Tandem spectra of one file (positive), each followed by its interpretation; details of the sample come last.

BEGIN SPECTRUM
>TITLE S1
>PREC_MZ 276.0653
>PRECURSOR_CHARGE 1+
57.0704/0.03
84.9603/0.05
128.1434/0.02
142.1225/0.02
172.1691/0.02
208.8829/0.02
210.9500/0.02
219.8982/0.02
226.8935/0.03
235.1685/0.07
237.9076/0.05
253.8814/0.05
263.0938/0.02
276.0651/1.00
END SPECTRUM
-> Low-mass fragments fit 57.0704 C4H9+. Retention 31.2 min.

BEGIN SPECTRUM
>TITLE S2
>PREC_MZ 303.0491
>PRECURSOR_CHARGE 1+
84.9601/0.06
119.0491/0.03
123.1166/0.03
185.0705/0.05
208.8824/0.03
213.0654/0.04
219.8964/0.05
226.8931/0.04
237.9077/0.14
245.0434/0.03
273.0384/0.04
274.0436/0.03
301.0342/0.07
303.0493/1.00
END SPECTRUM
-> Neutral losses: CH2O to 273.0384. Retention 31.2 min.

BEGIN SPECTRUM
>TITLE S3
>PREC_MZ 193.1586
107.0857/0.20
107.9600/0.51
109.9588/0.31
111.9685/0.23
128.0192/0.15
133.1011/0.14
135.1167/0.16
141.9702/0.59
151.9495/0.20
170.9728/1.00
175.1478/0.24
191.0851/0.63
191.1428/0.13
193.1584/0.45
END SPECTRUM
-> C13H21O+; most likely C13H20O as [M+H]+. No structure assigned. Much of the strong signal is not assigned to this ion. Retention 31.0 min.

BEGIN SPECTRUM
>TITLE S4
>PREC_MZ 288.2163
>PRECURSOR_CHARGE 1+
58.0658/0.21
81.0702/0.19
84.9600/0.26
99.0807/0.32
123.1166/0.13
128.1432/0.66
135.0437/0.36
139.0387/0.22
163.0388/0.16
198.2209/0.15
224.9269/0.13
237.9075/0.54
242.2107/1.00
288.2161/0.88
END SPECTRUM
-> Tentative composition C15H30NO4+. Retention 31.1 min.

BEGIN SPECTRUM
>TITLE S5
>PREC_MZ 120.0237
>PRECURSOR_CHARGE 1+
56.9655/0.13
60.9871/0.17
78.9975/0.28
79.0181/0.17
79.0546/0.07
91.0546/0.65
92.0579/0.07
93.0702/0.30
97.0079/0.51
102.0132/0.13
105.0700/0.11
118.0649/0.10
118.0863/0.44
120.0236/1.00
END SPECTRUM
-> Neutral losses: H2O to 102.0132. Retention 31.1 min.

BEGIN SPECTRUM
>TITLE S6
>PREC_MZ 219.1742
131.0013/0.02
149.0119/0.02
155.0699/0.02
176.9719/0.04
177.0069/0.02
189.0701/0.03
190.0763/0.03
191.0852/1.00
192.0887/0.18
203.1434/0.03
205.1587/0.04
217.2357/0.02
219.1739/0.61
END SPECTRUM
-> Tentative composition C15H23O+. Retention 31.0 min.

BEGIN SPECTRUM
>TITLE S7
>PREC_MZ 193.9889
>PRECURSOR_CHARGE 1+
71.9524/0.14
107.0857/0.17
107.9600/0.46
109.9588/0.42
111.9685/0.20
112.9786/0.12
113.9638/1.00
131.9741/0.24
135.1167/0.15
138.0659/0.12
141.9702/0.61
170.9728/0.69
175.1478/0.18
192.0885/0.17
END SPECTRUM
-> Reads as inorganic or metal-containing ion. Retention 31.0 min.

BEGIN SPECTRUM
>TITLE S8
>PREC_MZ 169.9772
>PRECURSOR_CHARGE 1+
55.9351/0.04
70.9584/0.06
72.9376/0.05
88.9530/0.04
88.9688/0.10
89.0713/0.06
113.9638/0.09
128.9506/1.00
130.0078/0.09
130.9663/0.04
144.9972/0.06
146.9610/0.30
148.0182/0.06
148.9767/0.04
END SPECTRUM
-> Reads as inorganic or metal-containing ion. Retention 31.0 min.

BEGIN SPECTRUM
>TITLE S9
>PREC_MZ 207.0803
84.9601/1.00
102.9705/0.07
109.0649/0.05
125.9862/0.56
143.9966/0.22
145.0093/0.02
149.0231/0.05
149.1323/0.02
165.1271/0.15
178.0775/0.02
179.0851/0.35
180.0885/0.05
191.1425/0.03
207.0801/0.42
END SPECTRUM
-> Ion formula C15H11O+; adduct and structure open. Possibly formed in the source. Much of the strong signal is not assigned to this ion. Retention 31.1 min.

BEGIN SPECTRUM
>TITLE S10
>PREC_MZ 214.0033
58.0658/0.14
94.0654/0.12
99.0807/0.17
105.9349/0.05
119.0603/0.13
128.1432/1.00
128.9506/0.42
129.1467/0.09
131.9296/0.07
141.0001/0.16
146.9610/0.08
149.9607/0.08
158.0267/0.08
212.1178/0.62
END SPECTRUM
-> Unassigned. Retention 31.0 min.

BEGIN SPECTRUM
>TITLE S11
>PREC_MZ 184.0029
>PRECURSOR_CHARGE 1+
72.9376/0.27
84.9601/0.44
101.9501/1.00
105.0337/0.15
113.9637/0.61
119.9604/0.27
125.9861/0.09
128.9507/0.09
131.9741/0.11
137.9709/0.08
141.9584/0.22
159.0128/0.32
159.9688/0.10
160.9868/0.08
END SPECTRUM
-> Reads as inorganic or metal-containing ion. Retention 31.1 min.

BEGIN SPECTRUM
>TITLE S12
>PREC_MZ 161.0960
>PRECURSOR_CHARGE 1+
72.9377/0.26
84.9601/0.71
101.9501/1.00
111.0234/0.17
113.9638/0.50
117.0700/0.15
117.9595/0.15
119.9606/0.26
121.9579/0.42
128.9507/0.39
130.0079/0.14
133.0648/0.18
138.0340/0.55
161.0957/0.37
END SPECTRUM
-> Tentative composition C11H13O+. The call may need more than this one scan. Much of the strong signal is not assigned to this ion. Retention 31.2 min.

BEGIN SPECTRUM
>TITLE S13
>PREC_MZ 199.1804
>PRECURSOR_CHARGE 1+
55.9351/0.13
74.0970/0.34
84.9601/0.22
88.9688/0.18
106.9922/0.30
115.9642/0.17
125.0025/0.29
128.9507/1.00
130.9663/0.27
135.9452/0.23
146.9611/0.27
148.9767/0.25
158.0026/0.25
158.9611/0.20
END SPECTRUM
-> Tentative composition C11H23N2O+. The call may need more than this one scan. Much of the strong signal is not assigned to this ion. Retention 31.0 min.

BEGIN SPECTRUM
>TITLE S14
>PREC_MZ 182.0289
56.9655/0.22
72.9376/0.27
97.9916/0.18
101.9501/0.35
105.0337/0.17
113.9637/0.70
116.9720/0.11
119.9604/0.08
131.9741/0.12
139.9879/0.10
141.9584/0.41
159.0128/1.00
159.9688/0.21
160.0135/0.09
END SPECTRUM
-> Reads as inorganic or metal-containing ion. Retention 31.1 min.

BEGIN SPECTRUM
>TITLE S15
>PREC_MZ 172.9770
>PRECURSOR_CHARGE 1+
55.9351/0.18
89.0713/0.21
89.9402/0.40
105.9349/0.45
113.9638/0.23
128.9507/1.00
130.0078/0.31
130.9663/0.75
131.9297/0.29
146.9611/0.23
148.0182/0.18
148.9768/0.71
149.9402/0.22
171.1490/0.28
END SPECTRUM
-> Reads as inorganic or metal-containing ion. Retention 31.3 min.

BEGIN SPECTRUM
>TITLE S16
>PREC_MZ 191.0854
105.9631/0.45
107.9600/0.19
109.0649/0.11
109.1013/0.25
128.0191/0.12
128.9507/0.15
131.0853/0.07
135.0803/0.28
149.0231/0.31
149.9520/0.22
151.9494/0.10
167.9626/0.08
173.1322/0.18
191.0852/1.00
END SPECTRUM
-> Tentative composition C15H11+. Possibly formed in the source. Much of the strong signal is not assigned to this ion. Retention 31.2 min.

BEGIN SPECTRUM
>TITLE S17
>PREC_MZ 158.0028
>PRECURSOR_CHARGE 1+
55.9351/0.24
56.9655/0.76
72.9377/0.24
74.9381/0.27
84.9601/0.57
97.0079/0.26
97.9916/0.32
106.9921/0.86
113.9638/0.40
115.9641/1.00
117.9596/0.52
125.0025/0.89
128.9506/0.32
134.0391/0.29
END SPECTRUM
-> Reads as inorganic or metal-containing ion. Retention 31.0 min.

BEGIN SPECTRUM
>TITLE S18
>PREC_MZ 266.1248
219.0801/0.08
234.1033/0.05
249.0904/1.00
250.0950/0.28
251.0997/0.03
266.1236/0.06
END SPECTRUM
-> Tentative composition C18H17O2+. What was isolated is the M+1 isotope of that ion. Retention 31.1 min.

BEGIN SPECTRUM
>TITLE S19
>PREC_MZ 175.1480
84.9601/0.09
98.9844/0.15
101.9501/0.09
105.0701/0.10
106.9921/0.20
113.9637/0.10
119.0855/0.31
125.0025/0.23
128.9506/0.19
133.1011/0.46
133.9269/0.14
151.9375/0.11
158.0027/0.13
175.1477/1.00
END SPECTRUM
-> Tentative composition C13H19+. Another ion of the same compound would help confirm this. Retention 31.0 min.

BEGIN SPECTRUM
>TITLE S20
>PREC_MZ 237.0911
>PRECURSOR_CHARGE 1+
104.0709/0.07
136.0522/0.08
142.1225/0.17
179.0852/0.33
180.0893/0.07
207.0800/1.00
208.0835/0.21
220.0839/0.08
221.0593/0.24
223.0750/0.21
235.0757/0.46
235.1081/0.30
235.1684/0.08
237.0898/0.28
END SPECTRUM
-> C16H13O2+; most likely C16H12O2 as [M+H]+. No structure assigned. Retention 31.0 min.

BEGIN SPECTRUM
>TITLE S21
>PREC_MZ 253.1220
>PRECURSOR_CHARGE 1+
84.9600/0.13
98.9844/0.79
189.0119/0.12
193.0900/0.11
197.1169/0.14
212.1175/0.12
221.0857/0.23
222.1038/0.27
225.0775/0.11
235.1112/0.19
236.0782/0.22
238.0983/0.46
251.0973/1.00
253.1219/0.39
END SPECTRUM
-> Tentative composition C17H17O2+. Much of the strong signal is not assigned to this ion. Retention 31.2 min.

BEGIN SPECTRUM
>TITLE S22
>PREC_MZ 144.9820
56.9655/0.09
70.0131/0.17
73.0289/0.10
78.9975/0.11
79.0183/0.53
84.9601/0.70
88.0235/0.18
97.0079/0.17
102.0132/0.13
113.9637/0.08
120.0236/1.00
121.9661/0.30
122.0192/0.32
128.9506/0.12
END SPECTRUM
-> Neutral losses: C2H4O2 to 84.9601. Retention 31.1 min.

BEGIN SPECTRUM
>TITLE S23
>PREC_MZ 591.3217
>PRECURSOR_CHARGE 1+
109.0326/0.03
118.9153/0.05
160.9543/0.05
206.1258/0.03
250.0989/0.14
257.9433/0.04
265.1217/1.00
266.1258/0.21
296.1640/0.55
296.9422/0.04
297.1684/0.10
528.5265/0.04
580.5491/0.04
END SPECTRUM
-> Tentatively Nuciferine, COc1cc2c3c(c1OC)-c1ccccc1CC3N(C)CC2 or a related isomer (C19H21NO2, [2M+H]+). Another ion of the same compound would help confirm this. Retention 31.0 min.

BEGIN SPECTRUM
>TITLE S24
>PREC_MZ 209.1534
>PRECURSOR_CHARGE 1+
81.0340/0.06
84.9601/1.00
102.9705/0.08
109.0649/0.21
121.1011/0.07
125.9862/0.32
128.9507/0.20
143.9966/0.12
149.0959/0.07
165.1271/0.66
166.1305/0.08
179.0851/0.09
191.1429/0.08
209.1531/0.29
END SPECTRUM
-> Tentative composition C13H21O2+. Much of the strong signal is not assigned to this ion. Retention 31.1 min.

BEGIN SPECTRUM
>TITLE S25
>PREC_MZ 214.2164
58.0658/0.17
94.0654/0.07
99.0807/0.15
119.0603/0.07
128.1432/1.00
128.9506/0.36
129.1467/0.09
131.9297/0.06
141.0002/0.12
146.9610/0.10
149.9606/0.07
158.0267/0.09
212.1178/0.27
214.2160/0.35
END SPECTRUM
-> Tentative composition C13H28NO+. Retention 31.0 min.

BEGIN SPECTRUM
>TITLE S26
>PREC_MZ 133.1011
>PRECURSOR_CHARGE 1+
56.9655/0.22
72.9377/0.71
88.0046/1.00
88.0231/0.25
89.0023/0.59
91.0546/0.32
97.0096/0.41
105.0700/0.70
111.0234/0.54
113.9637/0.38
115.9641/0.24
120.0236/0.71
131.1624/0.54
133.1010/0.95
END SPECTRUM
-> Tentative composition C10H13+. Possibly formed in the source. Much of the strong signal is not assigned to this ion. Retention 31.1 min.

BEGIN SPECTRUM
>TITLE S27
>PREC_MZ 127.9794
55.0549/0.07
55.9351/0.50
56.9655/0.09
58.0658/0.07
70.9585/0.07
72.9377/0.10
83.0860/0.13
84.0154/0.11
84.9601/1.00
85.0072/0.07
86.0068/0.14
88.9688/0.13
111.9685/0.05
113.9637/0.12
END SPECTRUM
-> Reads as inorganic or metal-containing ion. Retention 31.0 min.

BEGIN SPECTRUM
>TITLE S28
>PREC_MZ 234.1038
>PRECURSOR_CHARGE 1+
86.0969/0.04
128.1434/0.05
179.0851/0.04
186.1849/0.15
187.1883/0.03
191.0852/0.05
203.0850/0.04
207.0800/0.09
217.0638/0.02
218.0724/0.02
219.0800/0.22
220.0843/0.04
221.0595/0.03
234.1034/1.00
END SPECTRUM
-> Reads as metal adduct ion. Retention 31.1 min.

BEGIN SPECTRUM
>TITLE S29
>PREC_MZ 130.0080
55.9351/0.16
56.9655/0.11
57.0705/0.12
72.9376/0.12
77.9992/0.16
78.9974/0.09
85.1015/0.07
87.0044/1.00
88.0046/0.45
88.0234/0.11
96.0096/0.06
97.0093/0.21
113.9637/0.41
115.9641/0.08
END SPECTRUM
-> No confident match or formula. Retention 31.0 min.

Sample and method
Organism: Nelumbo nucifera
Instrument: Q Exactive
Study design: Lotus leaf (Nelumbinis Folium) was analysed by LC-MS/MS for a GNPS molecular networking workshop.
Material: leaf
Method: Q Exactive
Study: Workshop molecular network
Tags: Lotus leaf (Nelumbinis Folium), GNPS
Repository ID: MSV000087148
